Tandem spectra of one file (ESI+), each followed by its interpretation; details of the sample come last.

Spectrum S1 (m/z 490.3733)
104.1069:100[C5H14NO+] 105.1101:6 132.1020:26[C6H14NO2+] 490.3744:28[precursor]
[M+H]+ of C26H51NO7; probably LDGCC 16:0, CCCCCCCCCCCCCCCC(=O)OCC(O)COC(OCC[N+](C)(C)C)C(=O)[O-] or a near isomer. Retention 17.8 min.
Candidates for C26H51NO7 [M+H]+, with the chance of each: 84% LDGCC 16:0, CCCCCCCCCCCCCCCC(=O)OCC(O)COC(OCC[N+](C)(C)C)C(=O)[O-] | 16% none of these

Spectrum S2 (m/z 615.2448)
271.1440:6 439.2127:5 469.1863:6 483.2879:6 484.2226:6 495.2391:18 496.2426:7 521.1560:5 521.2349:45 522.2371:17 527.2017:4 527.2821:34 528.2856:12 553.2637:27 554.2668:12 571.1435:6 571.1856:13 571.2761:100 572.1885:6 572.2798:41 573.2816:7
Ion formula C33H35N4O8+; adduct and structure open. This scan alone may not settle the call. Much of the strong signal is not assigned to this ion. Retention 17.7 min.

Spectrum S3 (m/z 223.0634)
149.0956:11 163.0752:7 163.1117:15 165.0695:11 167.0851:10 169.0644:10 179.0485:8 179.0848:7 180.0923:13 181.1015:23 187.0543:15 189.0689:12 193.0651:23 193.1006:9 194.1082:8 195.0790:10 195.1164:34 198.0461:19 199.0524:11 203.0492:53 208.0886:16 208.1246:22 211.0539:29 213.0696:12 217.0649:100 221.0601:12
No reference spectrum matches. No confident formula. Retention 17.4 min.

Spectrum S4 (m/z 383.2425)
93.0698:85[C7H9+] 95.0855:100[C7H11+] 119.0849:92[C9H11+] 121.0647:78[C8H9O+] 149.0227:99[C8H5O3+] 323.1652:80 323.2006:85
Best ion formula, uncertain: C21H35O6+. This scan alone may not settle the call. Retention 17.8 min.

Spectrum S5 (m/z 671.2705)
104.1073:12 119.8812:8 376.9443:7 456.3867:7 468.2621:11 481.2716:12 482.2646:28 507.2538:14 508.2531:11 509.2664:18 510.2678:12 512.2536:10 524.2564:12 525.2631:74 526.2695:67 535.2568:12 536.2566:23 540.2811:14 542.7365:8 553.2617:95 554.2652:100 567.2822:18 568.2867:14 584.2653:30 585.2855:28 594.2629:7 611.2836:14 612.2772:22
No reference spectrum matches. No confident formula. By mass alone: 104.1073 C5H14NO+. Retention 17.8 min.

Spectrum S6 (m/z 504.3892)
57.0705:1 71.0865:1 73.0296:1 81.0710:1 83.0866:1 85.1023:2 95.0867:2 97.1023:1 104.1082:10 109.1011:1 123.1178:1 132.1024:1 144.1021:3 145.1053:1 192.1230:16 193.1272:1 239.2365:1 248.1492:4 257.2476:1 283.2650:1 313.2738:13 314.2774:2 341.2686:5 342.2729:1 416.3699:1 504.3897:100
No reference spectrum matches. No confident formula. By mass alone: 144.1021 C7H14NO2+, 109.1011 C8H13+. Retention 17.6 min.

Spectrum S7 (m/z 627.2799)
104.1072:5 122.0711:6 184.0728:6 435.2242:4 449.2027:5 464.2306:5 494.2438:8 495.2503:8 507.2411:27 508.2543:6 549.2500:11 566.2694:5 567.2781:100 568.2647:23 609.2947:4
Best ion formula, uncertain: C35H39N4O7+. This scan alone may not settle the call. Retention 17.5 min.

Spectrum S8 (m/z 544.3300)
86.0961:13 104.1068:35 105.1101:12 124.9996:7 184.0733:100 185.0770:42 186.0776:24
A weak lead: LPC 20:5, C28H48NO7P, [M+H]+. What was isolated is the M+2 isotope of that ion. Retention 17.2 min.

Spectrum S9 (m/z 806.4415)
253.1318:8 279.1682:4[C13H24N2NaO3+] 304.1257:5 352.2008:7 375.2006:100 376.2039:20 380.1945:16[C20H27N3NaO3+] 426.2359:9[C22H33N3NaO4+] 491.2642:6 508.2548:5 522.2693:10 523.2743:7[C23H40N4NaO8+] 525.3047:49 526.3085:14 605.3413:6 636.3727:9 661.3320:11[C33H46N6NaO7+] 806.4417:10[precursor]
Ion C40H61N7NaO9+, likely [M+Na]+ of C40H61N7O9; structure open. Retention 17.4 min.

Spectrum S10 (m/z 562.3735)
104.1069:100[C5H14NO+] 105.1101:16 132.1018:23[C6H14NO2+] 133.1055:6
[M+H]+ of C32H51NO7; a weak lead is LDGCC 22:6, CCC=CCC=CCC=CCC=CCC=CCC=CCCC(=O)OCC(O)COC(OCC[N+](C)(C)C)C(=O)[O-] or something close to it. Retention 17.4 min.
Candidates for C32H51NO7 [M+H]+, with the chance of each: 65% LDGCC 22:6, CCC=CCC=CCC=CCC=CCC=CCC=CCCC(=O)OCC(O)COC(OCC[N+](C)(C)C)C(=O)[O-] | 3% CCC=CCC=CCC=CCC=CCC=CCC=CCCC(=O)OC(CO)COC(OCC[N+](C)(C)C)C(=O)[O-] (in silico) | 32% none of these

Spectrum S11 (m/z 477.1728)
86.0933:10 86.0987:13 125.0022:7 163.0155:16 184.0737:5 333.0945:100[C15H18NaO7+] 334.0979:11 417.2404:6 477.1730:78[precursor]
Best ion formula, uncertain: C22H30NaO10+. This scan alone may not settle the call. Retention 17.4 min.

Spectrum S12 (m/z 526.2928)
67.0543:7[C5H7+] 71.0732:8 79.0545:8[C6H7+] 81.0701:7[C6H9+] 86.0963:100[C5H12N+] 91.0540:10[C7H7+] 93.0698:14[C7H9+] 95.0859:5[C7H11+] 105.0704:8[C8H9+] 107.0861:6[C8H11+] 117.0708:4[C9H9+] 119.0855:14[C9H11+] 121.1022:4 124.9998:48[C2H6O4P+] 131.0861:8[C10H11+] 133.1020:7[C10H13+] 147.1176:7[C11H15+] 157.1024:5 163.0156:43[C5H8O4P+] 181.0262:30[C5H10O5P+] 184.0735:18[C5H15NO4P+] 235.0382:6 385.2782:7
Best ion formula, uncertain: C27H45NO7P+. Likely class: Glycerophospholipids. Retention 17.7 min.

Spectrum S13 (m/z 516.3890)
104.1069:100[C5H14NO+] 132.1019:30[C6H14NO2+] 178.1075:9[C7H16NO4+] 516.3891:31[precursor]
Best ion formula, uncertain: C28H54NO7+. Retention 17.7 min.

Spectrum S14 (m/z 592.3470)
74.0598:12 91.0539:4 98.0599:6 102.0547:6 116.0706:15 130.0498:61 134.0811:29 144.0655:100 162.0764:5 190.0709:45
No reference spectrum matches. Candidate ion formulas, none certain: C32H50NO9+, score 0.69. Under C32H50NO9+: fragments: 190.0709 C7H12NO5+, 162.0764 C6H12NO4+, 91.0539 C7H7+. Retention 17.5 min.

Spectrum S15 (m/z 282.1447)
190.0613:14 208.0718:16[C9H10N3O3+ (loss of C4H10O)] 218.0925:6[C11H12N3O2+ (loss of C2H8O2)] 236.1031:100[C11H14N3O3+ (loss of C2H6O)]
[M+H]+ of C13H19N3O4; best candidate, uncertain: CCOC(=O)C(=CNc1cc(C)nn1C)C(=O)OCC. Retention 17.3 min.
Candidates for C13H19N3O4 [M+H]+, with the chance of each: 52% CCOC(=O)C(=CNc1cc(C)nn1C)C(=O)OCC | 6% CCOC(=O)C(=CNc1ccnn1CC)C(=O)OCC | 5% CCOC(=O)Nc1cc(NC(=O)OCC)c(C)nc1C | 37% none of these

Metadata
Source given for the study: environmental samples
Mass spectrometer: Q Exactive
Preparation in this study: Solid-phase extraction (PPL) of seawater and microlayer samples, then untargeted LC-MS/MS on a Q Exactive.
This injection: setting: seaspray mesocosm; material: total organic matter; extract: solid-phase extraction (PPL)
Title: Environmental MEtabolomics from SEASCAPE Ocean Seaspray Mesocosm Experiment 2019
